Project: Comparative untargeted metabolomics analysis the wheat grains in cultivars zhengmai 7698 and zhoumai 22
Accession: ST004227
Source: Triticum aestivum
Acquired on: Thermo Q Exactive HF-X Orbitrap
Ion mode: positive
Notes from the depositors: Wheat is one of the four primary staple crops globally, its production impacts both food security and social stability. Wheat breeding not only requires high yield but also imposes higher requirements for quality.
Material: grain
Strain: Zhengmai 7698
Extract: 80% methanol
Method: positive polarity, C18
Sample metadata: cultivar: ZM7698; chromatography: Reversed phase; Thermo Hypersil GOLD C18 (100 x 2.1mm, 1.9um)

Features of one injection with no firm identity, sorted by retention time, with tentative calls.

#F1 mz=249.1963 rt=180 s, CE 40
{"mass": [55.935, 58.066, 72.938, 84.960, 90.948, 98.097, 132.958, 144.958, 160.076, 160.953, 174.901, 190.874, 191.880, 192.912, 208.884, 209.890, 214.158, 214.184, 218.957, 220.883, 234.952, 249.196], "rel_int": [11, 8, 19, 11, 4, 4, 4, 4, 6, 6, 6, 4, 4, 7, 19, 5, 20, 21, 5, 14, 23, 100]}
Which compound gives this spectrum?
Likely inorganic or metal-containing ion. The spectrum may be mixed.

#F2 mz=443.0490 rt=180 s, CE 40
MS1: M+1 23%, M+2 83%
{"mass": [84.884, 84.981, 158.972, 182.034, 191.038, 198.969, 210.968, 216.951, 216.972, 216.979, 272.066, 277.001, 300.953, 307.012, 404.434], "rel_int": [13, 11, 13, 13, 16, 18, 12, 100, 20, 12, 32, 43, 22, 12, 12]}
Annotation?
Likely inorganic or metal-containing ion.

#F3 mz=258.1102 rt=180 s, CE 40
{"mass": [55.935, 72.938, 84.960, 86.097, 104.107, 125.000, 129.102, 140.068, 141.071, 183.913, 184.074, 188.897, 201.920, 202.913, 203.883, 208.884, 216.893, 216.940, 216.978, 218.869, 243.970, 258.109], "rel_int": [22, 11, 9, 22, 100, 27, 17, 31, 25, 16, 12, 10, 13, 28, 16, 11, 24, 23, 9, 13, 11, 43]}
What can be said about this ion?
Ion formula C8H21NO6P+; adduct and structure open. The spectrum may be mixed.

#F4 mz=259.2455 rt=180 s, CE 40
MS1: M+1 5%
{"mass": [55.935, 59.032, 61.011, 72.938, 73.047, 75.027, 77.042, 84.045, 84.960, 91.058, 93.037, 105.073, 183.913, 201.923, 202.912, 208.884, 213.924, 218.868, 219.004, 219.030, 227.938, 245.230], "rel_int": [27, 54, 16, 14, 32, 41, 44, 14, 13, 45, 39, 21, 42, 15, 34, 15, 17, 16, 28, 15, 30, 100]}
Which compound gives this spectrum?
No confident formula. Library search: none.

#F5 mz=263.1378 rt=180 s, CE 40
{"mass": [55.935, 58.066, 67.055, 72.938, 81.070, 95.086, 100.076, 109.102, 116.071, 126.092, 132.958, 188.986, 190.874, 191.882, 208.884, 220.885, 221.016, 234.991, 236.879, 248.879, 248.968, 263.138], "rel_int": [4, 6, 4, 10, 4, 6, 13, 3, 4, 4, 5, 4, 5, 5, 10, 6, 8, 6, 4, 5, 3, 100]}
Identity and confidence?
Tentative composition C12H20N2NaO3+. Another ion of the same compound would help confirm this. The spectrum may be mixed.

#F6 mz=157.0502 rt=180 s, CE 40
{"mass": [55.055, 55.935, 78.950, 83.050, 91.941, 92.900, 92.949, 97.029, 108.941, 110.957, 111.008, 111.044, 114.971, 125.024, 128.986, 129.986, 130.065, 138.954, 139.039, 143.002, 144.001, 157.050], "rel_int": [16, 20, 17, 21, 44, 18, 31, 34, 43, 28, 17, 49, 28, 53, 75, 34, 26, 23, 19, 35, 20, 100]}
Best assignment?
Tentative composition C7H9O4+. This scan alone may not settle the call. The spectrum may be mixed.

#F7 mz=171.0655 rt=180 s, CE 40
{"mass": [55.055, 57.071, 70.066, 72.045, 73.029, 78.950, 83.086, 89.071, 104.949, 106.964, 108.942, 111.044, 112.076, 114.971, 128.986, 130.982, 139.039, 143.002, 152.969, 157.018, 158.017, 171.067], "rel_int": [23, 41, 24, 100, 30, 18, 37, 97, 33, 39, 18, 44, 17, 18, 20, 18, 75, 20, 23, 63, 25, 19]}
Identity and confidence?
Precursor loses CH4O to 139.039, C2H4O2 to 111.044. Small ions: 111.044 C6H7O2+, 89.071 C3H9N2O+, 83.086 C6H11+, 73.029 C3H5O2+, 57.071 C4H9+, 55.055 C4H7+. No confident formula. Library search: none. The spectrum may be mixed.

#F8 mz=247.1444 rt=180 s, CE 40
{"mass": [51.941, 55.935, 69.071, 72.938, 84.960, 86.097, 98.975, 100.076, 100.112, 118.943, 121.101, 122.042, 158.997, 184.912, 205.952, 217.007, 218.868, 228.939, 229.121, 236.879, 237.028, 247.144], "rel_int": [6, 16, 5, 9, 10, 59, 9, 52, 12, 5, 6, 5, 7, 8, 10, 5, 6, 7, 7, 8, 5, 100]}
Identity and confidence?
Small ions: 121.101 C9H13+, 100.112 C6H14N+, 100.076 C5H10NO+, 86.097 C5H12N+, 69.071 C5H9+. Possible markers: 86.097 (leucine or isoleucine immonium). Candidate ion formulas, none certain: C14H19N2O2+, score 0.25. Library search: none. The spectrum may be mixed.
